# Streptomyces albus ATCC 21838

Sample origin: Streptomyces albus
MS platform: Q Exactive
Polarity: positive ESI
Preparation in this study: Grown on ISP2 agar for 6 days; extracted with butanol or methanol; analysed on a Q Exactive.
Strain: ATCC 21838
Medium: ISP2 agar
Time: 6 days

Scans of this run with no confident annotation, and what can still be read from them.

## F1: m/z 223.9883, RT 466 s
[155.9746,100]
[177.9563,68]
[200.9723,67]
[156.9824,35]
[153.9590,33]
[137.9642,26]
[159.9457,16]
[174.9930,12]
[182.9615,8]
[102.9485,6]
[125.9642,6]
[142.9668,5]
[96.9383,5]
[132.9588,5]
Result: Reads as inorganic or metal-containing ion. Confidence 0.80.

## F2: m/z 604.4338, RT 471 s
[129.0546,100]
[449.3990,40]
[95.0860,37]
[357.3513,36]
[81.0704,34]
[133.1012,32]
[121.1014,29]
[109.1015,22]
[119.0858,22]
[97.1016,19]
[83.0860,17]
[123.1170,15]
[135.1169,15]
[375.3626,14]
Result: Ion formula probably C32H63NO7P+. Likely class: Glycerophospholipids. Confidence 0.78.
Peaks:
m/z 81.0704 C6H9+
m/z 83.0860 C6H11+
m/z 95.0860 C7H11+
m/z 97.1016 C7H13+
m/z 109.1015 C8H13+
m/z 119.0858 C9H11+
m/z 121.1014 C9H13+
m/z 123.1170 C9H15+
m/z 129.0546 C6H9O3+
m/z 133.1012 C10H13+
m/z 135.1169 C10H15+
m/z 357.3513 C26H45+
m/z 375.3626 C26H47O+
m/z 449.3990 C29H53O3+

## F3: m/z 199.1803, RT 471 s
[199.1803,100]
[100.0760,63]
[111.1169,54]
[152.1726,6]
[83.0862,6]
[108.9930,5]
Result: Ion formula probably C11H23N2O+. This ion alone may not settle the call. Confidence 0.76.
Peaks:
m/z 83.0862 C6H11+
m/z 100.0760 C5H10NO+ loss of C6H13N
m/z 111.1169 C8H15+ loss of C3H8N2O
m/z 199.1803 C11H23N2O+ precursor

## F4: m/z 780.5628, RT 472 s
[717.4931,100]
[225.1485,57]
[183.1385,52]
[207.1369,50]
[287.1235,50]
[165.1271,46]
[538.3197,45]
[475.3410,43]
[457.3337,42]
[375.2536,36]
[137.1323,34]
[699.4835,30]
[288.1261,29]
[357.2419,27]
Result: Ion formula probably C44H78NO10+. Likely class: Prenol lipids. Confidence 0.82.
Peaks:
m/z 137.1323 C10H17+
m/z 165.1271 C11H17O+
m/z 183.1385 C11H19O2+
m/z 225.1485 C13H21O3+
m/z 357.2419 C23H33O3+
m/z 375.2536 C23H35O4+
m/z 457.3337 C29H45O4+
m/z 475.3410 C29H47O5+
m/z 699.4835 C42H67O8+ loss of C2H11NO2
m/z 717.4931 C42H69O9+ loss of C2H9NO

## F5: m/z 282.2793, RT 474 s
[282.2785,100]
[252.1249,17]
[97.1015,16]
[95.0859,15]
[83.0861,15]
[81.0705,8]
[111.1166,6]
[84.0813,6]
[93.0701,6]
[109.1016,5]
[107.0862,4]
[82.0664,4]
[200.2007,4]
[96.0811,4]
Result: Composition C18H36NO+; not identified further. Confidence 0.97.
Peaks:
m/z 81.0705 C6H9+
m/z 83.0861 C6H11+
m/z 84.0813 C5H10N+
m/z 93.0701 C7H9+
m/z 95.0859 C7H11+
m/z 96.0811 C6H10N+
m/z 97.1015 C7H13+
m/z 107.0862 C8H11+
m/z 109.1016 C8H13+
m/z 111.1166 C8H15+
m/z 200.2007 C12H26NO+ loss of C6H10
m/z 282.2785 C18H36NO+ precursor
Possible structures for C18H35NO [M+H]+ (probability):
0.14 1-nitrosooctadec-9-ene, CCCCCCCCC=CCCCCCCCCN=O
0.86 not listed

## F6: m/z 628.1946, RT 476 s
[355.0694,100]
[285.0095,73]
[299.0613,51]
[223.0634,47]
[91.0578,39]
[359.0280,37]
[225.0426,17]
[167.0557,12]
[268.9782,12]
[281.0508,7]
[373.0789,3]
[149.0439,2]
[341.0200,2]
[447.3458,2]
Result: Reads as siloxane background ion. Confidence 0.95.

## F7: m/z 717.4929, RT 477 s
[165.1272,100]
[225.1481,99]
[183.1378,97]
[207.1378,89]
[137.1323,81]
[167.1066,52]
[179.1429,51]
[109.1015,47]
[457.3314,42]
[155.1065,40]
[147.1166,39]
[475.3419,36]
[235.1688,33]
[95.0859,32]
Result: Tentatively 17-Epi-deoxy(O-8)-salinomycin, CCC(C(=O)O)C1CCC(C)C(C(C)C(O)C(C)C(=O)C(CC)C2OC3(C=CCC4(CCC(C)(C5CCC(O)(CC)C(C)O5)O4)O3)C(C)CC2C)O1 or a related isomer (C42H70O10, [M+H-H2O]+). Likely class: Prenol lipids. Confidence 0.51.
Peaks:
m/z 95.0859 C7H11+
m/z 109.1015 C8H13+
m/z 137.1323 C10H17+
m/z 147.1166 C11H15+
m/z 155.1065 C9H15O2+
m/z 165.1272 C11H17O+
m/z 167.1066 C10H15O2+
m/z 179.1429 C12H19O+
m/z 183.1378 C11H19O2+
m/z 207.1378 C13H19O2+
m/z 225.1481 C13H21O3+
m/z 235.1688 C15H23O2+
m/z 457.3314 C29H45O4+
m/z 475.3419 C29H47O5+
Possible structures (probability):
0.35 17-Epi-deoxy(O-8)-salinomycin, CCC(C(=O)O)C1CCC(C)C(C(C)C(O)C(C)C(=O)C(CC)C2OC3(C=CCC4(CCC(C)(C5CCC(O)(CC)C(C)O5)O4)O3)C(C)CC2C)O1 as [M+H-H2O]+
0.12 CCC(C(=O)O)C1CCC(C)C(C(C)C(O)C(C)C(=O)C(CC)C2OC3(CCC(O)C4(CCC(C)(C5CCC(O)(CC)C(C)O5)O4)O3)C(C)CC2C)O1 as [M+H-2H2O]+
0.05 CCC(CC(C)C(O)C(C)C1OC(C(CC)C(=O)O)CCC1C)C1OC2(C=CC(=O)C3(CCC(C)(C4CCC(O)(CC)C(C)O4)O3)O2)C(C)CC1C as [M+H-H2O]+
0.04 CCC1CCC(C2(C)CCC3(O2)OC2(CCC3=O)OC(C(CC)C(=O)C(C)C(O)C(C)C3OC(C(CC)C(=O)O)CCC3C)C(C)CC2C)OC1C as [M+H-H2O]+
0.44 not listed

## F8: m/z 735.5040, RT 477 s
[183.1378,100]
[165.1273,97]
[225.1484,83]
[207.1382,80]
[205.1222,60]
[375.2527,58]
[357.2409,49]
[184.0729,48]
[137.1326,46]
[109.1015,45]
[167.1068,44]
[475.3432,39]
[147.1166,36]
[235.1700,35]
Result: Ranked ion formulas (unconfirmed): C42H71O10+, score 0.80; C43H67N4O6+, score 0.09. Top candidate: [M+H]+ of C42H70O10. Under C42H71O10+: fragments: 475.3432 C29H47O5+, 375.2527 C23H35O4+, 235.1700 C15H23O2+, 225.1484 C13H21O3+, 207.1382 C13H19O2+, 205.1222 C13H17O2+, 183.1378 C11H19O2+, 167.1068 C10H15O2+, 165.1273 C11H17O+, 147.1166 C11H15+, 137.1326 C10H17+, 109.1015 C8H13+.

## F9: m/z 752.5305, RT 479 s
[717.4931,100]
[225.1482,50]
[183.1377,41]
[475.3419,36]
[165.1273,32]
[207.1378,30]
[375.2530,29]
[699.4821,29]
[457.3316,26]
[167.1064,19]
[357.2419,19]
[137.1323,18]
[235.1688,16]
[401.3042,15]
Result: Tentatively 17-Epi-deoxy(O-8)-salinomycin, CCC(C(=O)O)C1CCC(C)C(C(C)C(O)C(C)C(=O)C(CC)C2OC3(C=CCC4(CCC(C)(C5CCC(O)(CC)C(C)O5)O4)O3)C(C)CC2C)O1 or a related isomer (C42H70O10, [M+NH4]+). Likely class: Prenol lipids. Confidence 0.52.
Peaks:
m/z 137.1323 C10H17+
m/z 165.1273 C11H17O+
m/z 167.1064 C10H15O2+
m/z 183.1377 C11H19O2+
m/z 207.1378 C13H19O2+
m/z 225.1482 C13H21O3+
m/z 235.1688 C15H23O2+
m/z 357.2419 C23H33O3+
m/z 375.2530 C23H35O4+
m/z 401.3042 C26H41O3+
m/z 457.3316 C29H45O4+
m/z 475.3419 C29H47O5+
m/z 699.4821 C42H67O8+ loss of 2 H2O + NH3
m/z 717.4931 C42H69O9+ loss of H2O + NH3
Possible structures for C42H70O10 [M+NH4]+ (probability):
0.41 17-Epi-deoxy(O-8)-salinomycin, CCC(C(=O)O)C1CCC(C)C(C(C)C(O)C(C)C(=O)C(CC)C2OC3(C=CCC4(CCC(C)(C5CCC(O)(CC)C(C)O5)O4)O3)C(C)CC2C)O1
0.10 CCC1CCC(C2(C)CCC3(O2)OC2(CCC3=O)OC(C(CC)C(=O)C(C)C(O)C(C)C3OC(C(CC)C(=O)O)CCC3C)C(C)CC2C)OC1C
0.05 CCC(C=O)C1CCC(C)C(C(C)C(O)C(C)C(=O)C(CC)C2OC3(C=CC(O)C4(CCC(C)(C5CCC(O)(CC)C(C)O5)O4)O3)C(C)CC2C)O1
0.04 CCC(CC(C)C(O)C(C)C1OC(C(CC)C(=O)O)CCC1C)C1OC2(C=CC(=O)C3(CCC(C)(C4CCC(O)(CC)C(C)O4)O3)O2)C(C)CC1C
0.40 not listed

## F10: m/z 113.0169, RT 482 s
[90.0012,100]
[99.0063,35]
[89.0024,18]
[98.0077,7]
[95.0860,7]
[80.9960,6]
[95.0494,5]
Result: No confident match or formula.

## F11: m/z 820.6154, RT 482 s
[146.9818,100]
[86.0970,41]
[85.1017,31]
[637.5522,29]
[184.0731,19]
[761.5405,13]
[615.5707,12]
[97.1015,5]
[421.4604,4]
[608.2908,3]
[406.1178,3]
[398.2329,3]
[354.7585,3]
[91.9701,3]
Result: Low-mass fragments fit 86.0970 C5H12N+, 85.1017 C6H13+.

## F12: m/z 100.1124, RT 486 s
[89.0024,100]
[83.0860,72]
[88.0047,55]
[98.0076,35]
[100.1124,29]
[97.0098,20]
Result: Ion formula probably C6H14N+. Much of the strong signal is not assigned to this ion.

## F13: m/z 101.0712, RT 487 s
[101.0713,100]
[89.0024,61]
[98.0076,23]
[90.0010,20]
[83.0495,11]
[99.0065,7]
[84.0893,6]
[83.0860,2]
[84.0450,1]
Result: Ion formula probably C4H9N2O+. This spectrum alone may not be enough to confirm it. Much of the strong signal is not assigned to this ion.

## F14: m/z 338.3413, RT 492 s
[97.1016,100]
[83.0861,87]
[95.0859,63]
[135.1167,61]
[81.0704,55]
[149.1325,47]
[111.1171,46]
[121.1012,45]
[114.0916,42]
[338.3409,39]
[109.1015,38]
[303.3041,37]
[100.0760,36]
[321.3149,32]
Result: C22H44NO+; most likely C22H43NO as [M+H]+. No structure assigned. Likely class: Fatty Acyls. Confidence 0.98.
Peaks:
m/z 81.0704 C6H9+
m/z 83.0861 C6H11+
m/z 95.0859 C7H11+
m/z 97.1016 C7H13+
m/z 100.0760 C5H10NO+
m/z 109.1015 C8H13+
m/z 111.1171 C8H15+
m/z 114.0916 C6H12NO+
m/z 121.1012 C9H13+
m/z 135.1167 C10H15+
m/z 149.1325 C11H17+
m/z 303.3041 C22H39+ loss of H2O + NH3
m/z 321.3149 C22H41O+ loss of NH3
m/z 338.3409 C22H44NO+ precursor

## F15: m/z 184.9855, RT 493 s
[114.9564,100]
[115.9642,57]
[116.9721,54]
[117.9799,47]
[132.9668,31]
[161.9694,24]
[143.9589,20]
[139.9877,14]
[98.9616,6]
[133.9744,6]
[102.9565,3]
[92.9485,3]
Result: Reads as inorganic or metal-containing ion. Confidence 0.80.

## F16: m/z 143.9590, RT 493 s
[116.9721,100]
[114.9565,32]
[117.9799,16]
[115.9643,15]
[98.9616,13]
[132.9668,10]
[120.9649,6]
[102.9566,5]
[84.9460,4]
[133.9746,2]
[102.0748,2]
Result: Reads as inorganic or metal-containing ion. Confidence 0.80.

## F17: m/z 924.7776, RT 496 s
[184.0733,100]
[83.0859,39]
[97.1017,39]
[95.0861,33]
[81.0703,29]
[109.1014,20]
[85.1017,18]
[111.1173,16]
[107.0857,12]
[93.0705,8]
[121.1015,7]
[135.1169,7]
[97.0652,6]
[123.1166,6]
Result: Low-mass fragments fit 135.1169 C10H15+, 123.1166 C9H15+, 121.1015 C9H13+, 111.1173 C8H15+, 109.1014 C8H13+, 107.0857 C8H11+, 97.1017 C7H13+, 97.0652 C6H9O+, 95.0861 C7H11+, 93.0705 C7H9+, 85.1017 C6H13+, 83.0859 C6H11+, 81.0703 C6H9+.

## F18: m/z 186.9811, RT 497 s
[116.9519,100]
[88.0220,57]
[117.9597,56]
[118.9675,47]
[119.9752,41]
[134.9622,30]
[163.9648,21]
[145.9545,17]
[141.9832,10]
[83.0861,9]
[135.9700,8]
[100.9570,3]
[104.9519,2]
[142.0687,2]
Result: Reads as inorganic or metal-containing ion. Confidence 0.80.

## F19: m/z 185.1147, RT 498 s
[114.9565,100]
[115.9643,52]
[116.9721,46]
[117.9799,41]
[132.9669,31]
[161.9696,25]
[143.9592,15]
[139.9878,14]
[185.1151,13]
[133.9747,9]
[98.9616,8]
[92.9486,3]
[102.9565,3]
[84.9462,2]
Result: Reads as inorganic or metal-containing ion. Confidence 0.80.

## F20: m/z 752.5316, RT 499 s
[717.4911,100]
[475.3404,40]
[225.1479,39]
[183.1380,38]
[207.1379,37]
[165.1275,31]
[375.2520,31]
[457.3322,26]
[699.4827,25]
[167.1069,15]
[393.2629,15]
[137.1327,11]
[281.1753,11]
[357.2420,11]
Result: Composition C42H74NO10+; not identified further. Likely class: Prenol lipids. Confidence 0.99.
Peaks:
m/z 137.1327 C10H17+
m/z 165.1275 C11H17O+
m/z 167.1069 C10H15O2+
m/z 183.1380 C11H19O2+
m/z 207.1379 C13H19O2+
m/z 225.1479 C13H21O3+
m/z 281.1753 C16H25O4+
m/z 357.2420 C23H33O3+
m/z 375.2520 C23H35O4+
m/z 393.2629 C23H37O5+
m/z 457.3322 C29H45O4+
m/z 475.3404 C29H47O5+
m/z 699.4827 C42H67O8+ loss of 2 H2O + NH3

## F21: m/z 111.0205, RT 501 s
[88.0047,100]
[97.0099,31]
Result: C2H8O3P+; most likely C2H7O3P as [M+H]+. No structure assigned. Much of the strong signal is not assigned to this ion.

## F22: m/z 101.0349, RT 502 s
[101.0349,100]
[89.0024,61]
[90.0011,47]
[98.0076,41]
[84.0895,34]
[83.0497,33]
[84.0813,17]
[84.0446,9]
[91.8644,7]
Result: No confident match or formula.

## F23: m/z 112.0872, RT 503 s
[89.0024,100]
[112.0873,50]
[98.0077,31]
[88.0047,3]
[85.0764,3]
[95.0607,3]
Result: C5H10N3+; most likely C5H9N3 as [M+H]+. No structure assigned. Much of the strong signal is not assigned to this ion.

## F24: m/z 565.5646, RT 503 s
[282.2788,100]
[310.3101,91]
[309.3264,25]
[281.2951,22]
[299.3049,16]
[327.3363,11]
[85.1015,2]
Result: Tentatively N-[2-(hexadecanoylamino)ethyl]octadecanamide, CCCCCCCCCCCCCCCCCC(=O)NCCNC(=O)CCCCCCCCCCCCCCC or a related isomer (C36H72N2O2, [M+H]+). Likely class: Fatty Acyls. Confidence 0.52.
Peaks:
m/z 281.2951 C18H37N2+
m/z 282.2788 C18H36NO+
m/z 299.3049 C18H39N2O+
m/z 309.3264 C20H41N2+
m/z 310.3101 C20H40NO+
m/z 327.3363 C20H43N2O+
Possible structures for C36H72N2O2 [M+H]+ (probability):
0.43 N-[2-(hexadecanoylamino)ethyl]octadecanamide, CCCCCCCCCCCCCCCCCC(=O)NCCNC(=O)CCCCCCCCCCCCCCC
0.57 not listed

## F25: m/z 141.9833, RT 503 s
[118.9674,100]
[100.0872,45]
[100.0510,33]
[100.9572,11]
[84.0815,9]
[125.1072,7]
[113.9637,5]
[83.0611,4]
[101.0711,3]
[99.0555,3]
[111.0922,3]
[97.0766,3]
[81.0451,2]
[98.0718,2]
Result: Unknown.

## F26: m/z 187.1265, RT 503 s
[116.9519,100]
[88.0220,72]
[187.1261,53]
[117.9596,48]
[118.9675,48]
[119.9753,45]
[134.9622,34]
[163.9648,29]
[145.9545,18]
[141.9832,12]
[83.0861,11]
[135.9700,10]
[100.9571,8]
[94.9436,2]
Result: Ion formula probably C9H19N2S+. Much of the strong signal is not assigned to this ion.

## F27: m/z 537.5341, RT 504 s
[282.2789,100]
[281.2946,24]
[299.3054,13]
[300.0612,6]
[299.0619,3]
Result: Likely N-[2-(hexadecanoylamino)ethyl]hexadecanamide, CCCCCCCCCCCCCCCC(=O)NCCNC(=O)CCCCCCCCCCCCCCC or a close isomer (C34H68N2O2, [M+H]+). Likely class: Fatty Acyls. Confidence 0.73.
Peaks:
m/z 281.2946 C18H37N2+
m/z 282.2789 C18H36NO+
m/z 299.3054 C18H39N2O+
Possible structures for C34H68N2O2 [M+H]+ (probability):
0.73 N-[2-(hexadecanoylamino)ethyl]hexadecanamide, CCCCCCCCCCCCCCCC(=O)NCCNC(=O)CCCCCCCCCCCCCCC
0.04 2-hexyl-N-[2-(2-hexyldecanoylamino)ethyl]decanamide, CCCCCCCCC(CCCCCC)C(=O)NCCNC(=O)C(CCCCCC)CCCCCCCC
0.23 not listed

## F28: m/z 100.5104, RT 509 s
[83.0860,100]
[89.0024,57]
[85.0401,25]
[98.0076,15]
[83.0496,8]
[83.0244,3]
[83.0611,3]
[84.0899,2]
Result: No confident match or formula.

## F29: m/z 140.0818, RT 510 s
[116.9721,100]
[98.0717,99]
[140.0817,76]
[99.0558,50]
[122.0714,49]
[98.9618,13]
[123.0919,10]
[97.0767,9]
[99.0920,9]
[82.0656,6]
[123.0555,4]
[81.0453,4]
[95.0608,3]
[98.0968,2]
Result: Composition C6H10N3O+; not identified further. Likely class: Organonitrogen compounds. Confidence 0.99.
Peaks:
m/z 81.0453 C4H5N2+ loss of C2H5NO
m/z 82.0656 C5H8N+ loss of CH2N2O
m/z 97.0767 C5H9N2+ loss of HNCO
m/z 98.0717 C4H8N3+ loss of C2H2O
m/z 99.0558 C4H7N2O+ loss of C2H3N
m/z 122.0714 C6H8N3+ loss of H2O
m/z 123.0555 C6H7N2O+ loss of NH3
m/z 140.0817 C6H10N3O+ precursor
